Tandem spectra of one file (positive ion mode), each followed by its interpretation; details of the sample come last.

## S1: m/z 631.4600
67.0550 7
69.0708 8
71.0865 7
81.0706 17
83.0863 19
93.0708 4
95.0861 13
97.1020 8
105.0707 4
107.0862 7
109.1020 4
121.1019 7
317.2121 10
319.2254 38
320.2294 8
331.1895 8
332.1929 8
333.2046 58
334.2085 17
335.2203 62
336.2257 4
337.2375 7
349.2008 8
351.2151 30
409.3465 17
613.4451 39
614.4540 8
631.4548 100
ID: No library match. No formula scored well. Fragments with one fitting formula: 121.1019 C9H13+, 109.1020 C8H13+, 107.0862 C8H11+, 105.0707 C8H9+, 97.1020 C7H13+, 95.0861 C7H11+, 93.0708 C7H9+, 83.0863 C6H11+, 81.0706 C6H9+, 71.0865 C5H11+, 69.0708 C5H9+, 67.0550 C5H7+. It comes off at 475 s.

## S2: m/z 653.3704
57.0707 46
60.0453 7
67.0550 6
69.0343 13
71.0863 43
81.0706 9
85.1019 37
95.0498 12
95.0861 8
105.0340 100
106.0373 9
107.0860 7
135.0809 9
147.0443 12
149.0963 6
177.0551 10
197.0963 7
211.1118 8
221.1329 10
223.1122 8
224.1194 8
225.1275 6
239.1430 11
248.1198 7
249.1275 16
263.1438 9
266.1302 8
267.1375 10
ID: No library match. No formula scored well. Fragments with one fitting formula: 135.0809 C9H11O+, 107.0860 C8H11+, 95.0861 C7H11+, 95.0498 C6H7O+, 85.1019 C6H13+, 81.0706 C6H9+, 71.0863 C5H11+, 69.0343 C4H5O+, 67.0550 C5H7+, 60.0453 C2H6NO+, 57.0707 C4H9+. It comes off at 477 s.

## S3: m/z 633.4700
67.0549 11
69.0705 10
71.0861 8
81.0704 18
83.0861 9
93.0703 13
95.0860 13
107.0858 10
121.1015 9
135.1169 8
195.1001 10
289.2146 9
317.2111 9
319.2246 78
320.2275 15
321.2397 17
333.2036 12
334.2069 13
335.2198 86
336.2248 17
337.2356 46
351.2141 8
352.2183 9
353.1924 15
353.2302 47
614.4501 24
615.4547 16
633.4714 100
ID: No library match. No formula scored well. Fragments with one fitting formula: 135.1169 C10H15+, 121.1015 C9H13+, 107.0858 C8H11+, 95.0860 C7H11+, 93.0703 C7H9+, 83.0861 C6H11+, 81.0704 C6H9+, 71.0861 C5H11+, 69.0705 C5H9+, 67.0549 C5H7+. It comes off at 474 s.

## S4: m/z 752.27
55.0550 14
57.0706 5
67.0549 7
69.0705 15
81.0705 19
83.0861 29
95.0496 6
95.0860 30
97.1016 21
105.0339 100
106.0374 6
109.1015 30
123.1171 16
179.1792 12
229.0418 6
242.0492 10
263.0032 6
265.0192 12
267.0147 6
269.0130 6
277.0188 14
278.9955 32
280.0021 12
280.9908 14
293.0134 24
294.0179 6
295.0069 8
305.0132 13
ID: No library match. No formula scored well. Fragments with one fitting formula: 123.1171 C9H15+, 109.1015 C8H13+, 97.1016 C7H13+, 95.0860 C7H11+, 95.0496 C6H7O+, 83.0861 C6H11+, 81.0705 C6H9+, 69.0705 C5H9+, 67.0549 C5H7+, 57.0706 C4H9+, 55.0550 C4H7+. It comes off at 474 s.

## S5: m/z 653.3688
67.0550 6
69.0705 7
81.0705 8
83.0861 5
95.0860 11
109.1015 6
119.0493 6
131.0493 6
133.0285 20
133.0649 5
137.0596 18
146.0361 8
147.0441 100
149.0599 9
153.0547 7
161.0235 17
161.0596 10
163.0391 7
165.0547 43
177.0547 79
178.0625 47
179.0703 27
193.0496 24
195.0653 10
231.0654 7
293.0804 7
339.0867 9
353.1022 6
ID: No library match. No formula scored well. Fragments with one fitting formula: 109.1015 C8H13+, 95.0860 C7H11+, 83.0861 C6H11+, 81.0705 C6H9+, 69.0705 C5H9+, 67.0550 C5H7+. It comes off at 475 s.

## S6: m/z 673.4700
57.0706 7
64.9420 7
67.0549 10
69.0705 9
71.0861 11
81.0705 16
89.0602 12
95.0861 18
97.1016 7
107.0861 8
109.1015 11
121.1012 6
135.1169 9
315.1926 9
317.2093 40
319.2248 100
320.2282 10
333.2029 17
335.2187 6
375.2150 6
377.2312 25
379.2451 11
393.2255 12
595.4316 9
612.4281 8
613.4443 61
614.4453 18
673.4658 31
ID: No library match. No formula scored well. Fragments with one fitting formula: 135.1169 C10H15+, 121.1012 C9H13+, 109.1015 C8H13+, 107.0861 C8H11+, 97.1016 C7H13+, 95.0861 C7H11+, 89.0602 C4H9O2+, 81.0705 C6H9+, 71.0861 C5H11+, 69.0705 C5H9+, 67.0549 C5H7+, 57.0706 C4H9+. It comes off at 478 s.

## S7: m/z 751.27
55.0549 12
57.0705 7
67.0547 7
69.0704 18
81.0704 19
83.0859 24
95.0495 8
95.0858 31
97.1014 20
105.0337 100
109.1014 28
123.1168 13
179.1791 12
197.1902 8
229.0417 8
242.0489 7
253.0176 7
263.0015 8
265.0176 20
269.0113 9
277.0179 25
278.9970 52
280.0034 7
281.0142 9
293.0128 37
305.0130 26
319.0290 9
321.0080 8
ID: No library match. No formula scored well. Fragments with one fitting formula: 123.1168 C9H15+, 109.1014 C8H13+, 97.1014 C7H13+, 95.0858 C7H11+, 95.0495 C6H7O+, 83.0859 C6H11+, 81.0704 C6H9+, 69.0704 C5H9+, 67.0547 C5H7+, 57.0705 C4H9+, 55.0549 C4H7+. It comes off at 474 s.

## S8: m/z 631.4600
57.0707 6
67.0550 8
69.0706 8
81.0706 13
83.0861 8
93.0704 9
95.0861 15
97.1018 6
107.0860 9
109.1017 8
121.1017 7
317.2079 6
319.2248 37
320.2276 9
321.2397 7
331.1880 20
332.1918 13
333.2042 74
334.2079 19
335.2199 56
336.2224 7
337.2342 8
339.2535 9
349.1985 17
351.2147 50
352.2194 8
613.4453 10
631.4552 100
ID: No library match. No formula scored well. Fragments with one fitting formula: 121.1017 C9H13+, 109.1017 C8H13+, 107.0860 C8H11+, 97.1018 C7H13+, 95.0861 C7H11+, 93.0704 C7H9+, 83.0861 C6H11+, 81.0706 C6H9+, 69.0706 C5H9+, 67.0550 C5H7+, 57.0707 C4H9+. It comes off at 479 s.

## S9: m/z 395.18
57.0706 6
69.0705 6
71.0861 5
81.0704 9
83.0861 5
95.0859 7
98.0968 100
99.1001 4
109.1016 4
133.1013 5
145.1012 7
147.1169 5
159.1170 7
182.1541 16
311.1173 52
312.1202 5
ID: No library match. No formula scored well. Fragments with one fitting formula: 159.1170 C12H15+, 145.1012 C11H13+, 98.0968 C6H12N+, 95.0859 C7H11+, 81.0704 C6H9+, 69.0705 C5H9+, 57.0706 C4H9+. It comes off at 479 s.

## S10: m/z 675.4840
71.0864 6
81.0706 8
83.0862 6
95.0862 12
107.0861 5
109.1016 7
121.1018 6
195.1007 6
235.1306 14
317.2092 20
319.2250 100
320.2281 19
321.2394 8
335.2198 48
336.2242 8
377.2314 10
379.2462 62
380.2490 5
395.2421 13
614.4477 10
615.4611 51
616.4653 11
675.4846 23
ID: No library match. No formula scored well. Fragments with one fitting formula: 121.1018 C9H13+, 109.1016 C8H13+, 107.0861 C8H11+, 95.0862 C7H11+, 83.0862 C6H11+, 81.0706 C6H9+, 71.0864 C5H11+. It comes off at 477 s.

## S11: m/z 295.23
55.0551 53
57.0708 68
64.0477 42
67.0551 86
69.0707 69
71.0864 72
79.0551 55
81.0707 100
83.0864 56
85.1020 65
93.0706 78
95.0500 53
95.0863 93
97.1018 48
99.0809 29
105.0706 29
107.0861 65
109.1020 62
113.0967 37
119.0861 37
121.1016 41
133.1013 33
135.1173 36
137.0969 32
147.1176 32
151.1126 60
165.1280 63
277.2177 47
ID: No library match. No formula scored well. Fragments with one fitting formula: 95.0863 C7H11+, 95.0500 C6H7O+, 93.0706 C7H9+, 85.1020 C6H13+, 83.0864 C6H11+, 81.0707 C6H9+, 79.0551 C6H7+, 71.0864 C5H11+, 69.0707 C5H9+, 67.0551 C5H7+, 57.0708 C4H9+, 55.0551 C4H7+. It comes off at 482 s.

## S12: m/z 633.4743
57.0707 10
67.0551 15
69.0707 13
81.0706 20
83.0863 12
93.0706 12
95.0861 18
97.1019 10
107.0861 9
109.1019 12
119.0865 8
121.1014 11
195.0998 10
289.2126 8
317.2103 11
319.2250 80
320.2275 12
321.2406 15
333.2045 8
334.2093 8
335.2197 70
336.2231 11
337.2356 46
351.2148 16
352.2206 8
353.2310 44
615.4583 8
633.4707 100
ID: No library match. No formula scored well. Fragments with one fitting formula: 121.1014 C9H13+, 119.0865 C9H11+, 109.1019 C8H13+, 107.0861 C8H11+, 97.1019 C7H13+, 95.0861 C7H11+, 93.0706 C7H9+, 83.0863 C6H11+, 81.0706 C6H9+, 69.0707 C5H9+, 67.0551 C5H7+, 57.0707 C4H9+. It comes off at 477 s.

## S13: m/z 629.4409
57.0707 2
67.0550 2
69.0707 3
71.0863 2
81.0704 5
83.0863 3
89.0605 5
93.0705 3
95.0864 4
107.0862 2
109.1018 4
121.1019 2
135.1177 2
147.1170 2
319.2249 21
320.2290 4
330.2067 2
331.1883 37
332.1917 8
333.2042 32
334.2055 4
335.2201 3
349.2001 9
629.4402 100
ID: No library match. No formula scored well. Fragments with one fitting formula: 147.1170 C11H15+, 135.1177 C10H15+, 121.1019 C9H13+, 109.1018 C8H13+, 107.0862 C8H11+, 95.0864 C7H11+, 93.0705 C7H9+, 89.0605 C4H9O2+, 83.0863 C6H11+, 81.0704 C6H9+, 71.0863 C5H11+, 69.0707 C5H9+, 67.0550 C5H7+, 57.0707 C4H9+. It comes off at 477 s.

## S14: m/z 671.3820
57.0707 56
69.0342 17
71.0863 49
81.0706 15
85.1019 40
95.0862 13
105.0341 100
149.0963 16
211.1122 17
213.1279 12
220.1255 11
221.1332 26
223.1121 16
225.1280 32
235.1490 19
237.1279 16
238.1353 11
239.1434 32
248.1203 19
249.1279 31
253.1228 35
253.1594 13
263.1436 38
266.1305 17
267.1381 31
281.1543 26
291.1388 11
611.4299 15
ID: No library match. No formula scored well. Fragments with one fitting formula: 95.0862 C7H11+, 85.1019 C6H13+, 81.0706 C6H9+, 71.0863 C5H11+, 69.0342 C4H5O+, 57.0707 C4H9+. It comes off at 479 s.

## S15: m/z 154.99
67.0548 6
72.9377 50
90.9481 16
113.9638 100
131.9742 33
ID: Reads as inorganic or metal-containing ion. (p = 0.80). It comes off at 478 s.

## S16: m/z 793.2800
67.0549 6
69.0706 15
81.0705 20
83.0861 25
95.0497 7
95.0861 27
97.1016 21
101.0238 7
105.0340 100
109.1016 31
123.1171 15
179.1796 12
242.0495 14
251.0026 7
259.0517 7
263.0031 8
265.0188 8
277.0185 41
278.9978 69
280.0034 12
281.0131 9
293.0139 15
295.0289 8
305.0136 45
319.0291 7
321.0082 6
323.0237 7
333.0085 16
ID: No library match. No formula scored well. Fragments with one fitting formula: 123.1171 C9H15+, 109.1016 C8H13+, 101.0238 C4H5O3+, 97.1016 C7H13+, 95.0861 C7H11+, 95.0497 C6H7O+, 83.0861 C6H11+, 81.0705 C6H9+, 69.0706 C5H9+, 67.0549 C5H7+. It comes off at 480 s.

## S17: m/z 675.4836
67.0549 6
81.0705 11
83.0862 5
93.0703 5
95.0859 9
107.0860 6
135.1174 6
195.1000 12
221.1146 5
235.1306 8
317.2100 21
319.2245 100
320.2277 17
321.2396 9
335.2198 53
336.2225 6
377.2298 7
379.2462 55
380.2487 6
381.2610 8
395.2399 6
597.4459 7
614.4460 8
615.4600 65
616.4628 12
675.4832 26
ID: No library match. No formula scored well. Fragments with one fitting formula: 135.1174 C10H15+, 107.0860 C8H11+, 95.0859 C7H11+, 93.0703 C7H9+, 83.0862 C6H11+, 81.0705 C6H9+, 67.0549 C5H7+. It comes off at 480 s.

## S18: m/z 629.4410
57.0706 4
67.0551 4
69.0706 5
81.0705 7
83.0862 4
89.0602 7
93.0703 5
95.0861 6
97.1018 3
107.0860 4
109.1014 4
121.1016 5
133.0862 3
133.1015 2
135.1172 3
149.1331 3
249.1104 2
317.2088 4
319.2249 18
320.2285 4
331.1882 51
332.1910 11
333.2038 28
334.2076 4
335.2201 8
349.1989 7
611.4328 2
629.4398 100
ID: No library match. No formula scored well. Fragments with one fitting formula: 135.1172 C10H15+, 121.1016 C9H13+, 109.1014 C8H13+, 107.0860 C8H11+, 97.1018 C7H13+, 95.0861 C7H11+, 93.0703 C7H9+, 89.0602 C4H9O2+, 83.0862 C6H11+, 81.0705 C6H9+, 69.0706 C5H9+, 67.0551 C5H7+, 57.0706 C4H9+. It comes off at 481 s.

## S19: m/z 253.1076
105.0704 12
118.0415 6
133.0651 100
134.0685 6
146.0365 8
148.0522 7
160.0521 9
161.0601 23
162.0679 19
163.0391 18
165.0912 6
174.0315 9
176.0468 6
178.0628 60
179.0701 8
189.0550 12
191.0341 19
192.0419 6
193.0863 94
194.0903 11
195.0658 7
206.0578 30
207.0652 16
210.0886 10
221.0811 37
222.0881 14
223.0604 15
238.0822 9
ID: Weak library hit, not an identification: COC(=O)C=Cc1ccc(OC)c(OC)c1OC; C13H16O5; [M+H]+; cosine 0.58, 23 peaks. No formula scored well. Fragments with one fitting formula: 105.0704 C8H9+. It comes off at 477 s.

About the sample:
Species: Euphorbiaceae
MS platform: Q-Exactive Plus
Preparation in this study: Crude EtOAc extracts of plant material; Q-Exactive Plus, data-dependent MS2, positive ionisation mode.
Material: plant crude extract
Setting: New Caledonia
Extract: ethyl acetate
Method: Q-Exactive Plus, ddMS2, positive mode
Dataset: New Caledonian Euphorbiaceae part1
Accession: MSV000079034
